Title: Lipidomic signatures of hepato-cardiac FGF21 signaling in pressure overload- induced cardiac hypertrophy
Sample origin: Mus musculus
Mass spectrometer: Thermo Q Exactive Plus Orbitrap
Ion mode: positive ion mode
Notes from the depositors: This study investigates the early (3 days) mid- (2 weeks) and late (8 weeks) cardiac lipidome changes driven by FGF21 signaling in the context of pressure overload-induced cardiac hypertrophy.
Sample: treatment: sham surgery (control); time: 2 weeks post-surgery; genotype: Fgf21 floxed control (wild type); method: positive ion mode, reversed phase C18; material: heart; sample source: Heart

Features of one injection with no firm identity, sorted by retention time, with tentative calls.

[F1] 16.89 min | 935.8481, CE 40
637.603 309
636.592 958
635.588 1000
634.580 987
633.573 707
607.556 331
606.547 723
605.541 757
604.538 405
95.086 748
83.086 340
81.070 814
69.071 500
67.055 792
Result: By mass alone: 95.086 C7H11+, 83.086 C6H11+, 81.070 C6H9+, 69.071 C5H9+, 67.055 C5H7+. The spectrum may be mixed.

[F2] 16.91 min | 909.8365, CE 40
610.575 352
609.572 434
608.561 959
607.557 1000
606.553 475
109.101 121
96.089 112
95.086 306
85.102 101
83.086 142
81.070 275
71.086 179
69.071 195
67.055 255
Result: By mass alone: 109.101 C8H13+, 95.086 C7H11+, 85.102 C6H13+, 83.086 C6H11+, 81.070 C6H9+, 71.086 C5H11+, 69.071 C5H9+, 67.055 C5H7+. The spectrum may be mixed.

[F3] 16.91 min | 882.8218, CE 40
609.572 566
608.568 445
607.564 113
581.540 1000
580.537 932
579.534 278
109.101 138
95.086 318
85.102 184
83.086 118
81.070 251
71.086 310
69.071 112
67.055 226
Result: By mass alone: 109.101 C8H13+, 95.086 C7H11+, 85.102 C6H13+, 83.086 C6H11+, 81.070 C6H9+, 71.086 C5H11+, 69.071 C5H9+, 67.055 C5H7+. The spectrum may be mixed.

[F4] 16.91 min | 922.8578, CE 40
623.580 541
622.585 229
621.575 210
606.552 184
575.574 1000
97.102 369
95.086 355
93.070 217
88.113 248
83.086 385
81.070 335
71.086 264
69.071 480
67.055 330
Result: By mass alone: 97.102 C7H13+, 95.086 C7H11+, 93.070 C7H9+, 88.113 C5H14N+, 83.086 C6H11+, 81.070 C6H9+, 71.086 C5H11+, 69.071 C5H9+, 67.055 C5H7+. The spectrum may be mixed.

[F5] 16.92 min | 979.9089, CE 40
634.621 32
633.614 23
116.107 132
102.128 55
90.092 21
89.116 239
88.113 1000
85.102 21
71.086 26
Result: By mass alone: 102.128 C6H16N+, 88.113 C5H14N+. The spectrum may be mixed.

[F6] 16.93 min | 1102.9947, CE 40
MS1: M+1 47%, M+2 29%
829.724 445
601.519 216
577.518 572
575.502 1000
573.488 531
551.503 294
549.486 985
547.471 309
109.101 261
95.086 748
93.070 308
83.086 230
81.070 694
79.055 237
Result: By mass alone: 109.101 C8H13+, 95.086 C7H11+, 93.070 C7H9+, 83.086 C6H11+, 81.070 C6H9+, 79.055 C6H7+.

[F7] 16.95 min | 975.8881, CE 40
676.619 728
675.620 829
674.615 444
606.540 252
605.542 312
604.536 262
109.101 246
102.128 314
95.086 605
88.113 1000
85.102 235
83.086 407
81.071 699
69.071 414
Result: By mass alone: 109.101 C8H13+, 102.128 C6H16N+, 95.086 C7H11+, 88.113 C5H14N+, 85.102 C6H13+, 83.086 C6H11+, 81.071 C6H9+, 69.071 C5H9+. The spectrum may be mixed.

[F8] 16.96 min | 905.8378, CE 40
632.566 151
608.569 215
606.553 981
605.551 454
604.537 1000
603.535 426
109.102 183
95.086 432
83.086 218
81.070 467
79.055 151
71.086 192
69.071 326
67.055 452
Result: Composition C57H110NO6+; not identified further. Class: Glycerolipids. The selected precursor is its M+1 isotope peak. Confidence 0.98.
